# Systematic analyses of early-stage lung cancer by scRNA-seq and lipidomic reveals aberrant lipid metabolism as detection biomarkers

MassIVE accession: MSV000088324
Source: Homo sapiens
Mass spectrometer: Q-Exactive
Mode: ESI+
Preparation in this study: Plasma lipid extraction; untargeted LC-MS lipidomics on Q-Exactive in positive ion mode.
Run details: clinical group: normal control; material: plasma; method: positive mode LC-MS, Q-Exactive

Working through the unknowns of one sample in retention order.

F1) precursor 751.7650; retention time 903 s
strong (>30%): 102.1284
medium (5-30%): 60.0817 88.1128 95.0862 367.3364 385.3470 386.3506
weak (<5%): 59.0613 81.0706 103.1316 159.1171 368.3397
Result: By mass alone: 102.1284 C6H16N+, 95.0862 C7H11+, 88.1128 C5H14N+, 60.0817 C3H10N+. Tentative formulas, best first: C48H99N2O3+ (96% of fragment height).

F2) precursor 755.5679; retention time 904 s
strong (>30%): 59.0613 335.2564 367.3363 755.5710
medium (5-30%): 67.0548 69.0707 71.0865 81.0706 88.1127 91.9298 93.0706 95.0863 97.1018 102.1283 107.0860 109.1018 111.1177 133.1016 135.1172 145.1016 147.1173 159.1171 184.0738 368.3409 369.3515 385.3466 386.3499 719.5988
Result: Tentative composition C49H80KO3+. This ion alone may not settle the call.

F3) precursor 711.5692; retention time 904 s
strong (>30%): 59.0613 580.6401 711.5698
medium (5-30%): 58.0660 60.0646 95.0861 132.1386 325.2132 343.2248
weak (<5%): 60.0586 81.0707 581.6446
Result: Tentative composition C47H76NaO3+. A better scan would help confirm this. Some main peaks are unassigned, so the spectrum may be mixed.

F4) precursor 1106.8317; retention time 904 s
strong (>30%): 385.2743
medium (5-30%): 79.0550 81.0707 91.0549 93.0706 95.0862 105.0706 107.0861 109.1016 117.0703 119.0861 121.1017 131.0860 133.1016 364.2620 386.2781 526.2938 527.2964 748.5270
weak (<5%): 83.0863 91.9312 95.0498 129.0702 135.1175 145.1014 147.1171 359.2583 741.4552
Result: By mass alone: 133.1016 C10H13+, 131.0860 C10H11+, 121.1017 C9H13+, 119.0861 C9H11+, 117.0703 C9H9+, 109.1016 C8H13+, 107.0861 C8H11+, 105.0706 C8H9+, 95.0862 C7H11+, 93.0706 C7H9+, 91.0549 C7H7+, 81.0707 C6H9+, 79.0550 C6H7+. Possible markers: 91.0549 (benzyl or tropylium).

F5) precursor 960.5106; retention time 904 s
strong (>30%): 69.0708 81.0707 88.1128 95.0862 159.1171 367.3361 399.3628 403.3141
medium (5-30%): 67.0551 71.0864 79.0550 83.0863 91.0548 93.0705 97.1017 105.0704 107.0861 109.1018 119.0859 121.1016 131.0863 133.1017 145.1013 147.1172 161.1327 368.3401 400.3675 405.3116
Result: By mass alone: 147.1172 C11H15+, 133.1017 C10H13+, 131.0863 C10H11+, 121.1016 C9H13+, 119.0859 C9H11+, 109.1018 C8H13+, 107.0861 C8H11+, 105.0704 C8H9+, 97.1017 C7H13+, 95.0862 C7H11+, 93.0705 C7H9+, 91.0548 C7H7+, 88.1128 C5H14N+, 83.0863 C6H11+, 81.0707 C6H9+, 79.0550 C6H7+, 71.0864 C5H11+, 69.0708 C5H9+, 67.0551 C5H7+. Possible markers: 91.0548 (benzyl or tropylium).

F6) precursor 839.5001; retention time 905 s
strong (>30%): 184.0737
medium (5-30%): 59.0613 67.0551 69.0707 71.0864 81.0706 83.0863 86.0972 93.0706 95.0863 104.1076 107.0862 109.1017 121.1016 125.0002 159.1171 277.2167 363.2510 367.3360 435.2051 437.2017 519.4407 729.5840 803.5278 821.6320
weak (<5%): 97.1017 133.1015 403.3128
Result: By mass alone: 159.1171 C12H15+, 121.1016 C9H13+, 109.1017 C8H13+, 107.0862 C8H11+, 104.1076 C5H14NO+, 95.0863 C7H11+, 93.0706 C7H9+, 86.0972 C5H12N+, 83.0863 C6H11+, 81.0706 C6H9+, 71.0864 C5H11+, 69.0707 C5H9+, 67.0551 C5H7+, 59.0613 C2H7N2+.

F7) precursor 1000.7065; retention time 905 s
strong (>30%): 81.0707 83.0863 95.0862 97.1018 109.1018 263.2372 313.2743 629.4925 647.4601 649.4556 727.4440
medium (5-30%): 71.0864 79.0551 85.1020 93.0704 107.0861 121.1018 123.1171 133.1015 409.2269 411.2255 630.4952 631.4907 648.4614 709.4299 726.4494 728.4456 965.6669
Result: By mass alone: 133.1015 C10H13+, 123.1171 C9H15+, 121.1018 C9H13+, 109.1018 C8H13+, 107.0861 C8H11+, 97.1018 C7H13+, 95.0862 C7H11+, 93.0704 C7H9+, 85.1020 C6H13+, 83.0863 C6H11+, 81.0707 C6H9+, 79.0551 C6H7+, 71.0864 C5H11+.

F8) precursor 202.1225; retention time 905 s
strong (>30%): 174.0917 [C11H12NO+ (C2H4 lost)] 202.1231 [precursor]
weak (<5%): 173.0840 175.0952
Result: [M+H]+ of C13H15NO; best candidate, uncertain: 6-ethoxy-2,4-dimethylquinoline, CCOc1ccc2nc(C)cc(C)c2c1.
Candidates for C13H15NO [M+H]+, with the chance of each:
  0.66 6-ethoxy-2,4-dimethylquinoline, CCOc1ccc2nc(C)cc(C)c2c1
  0.34 none of these
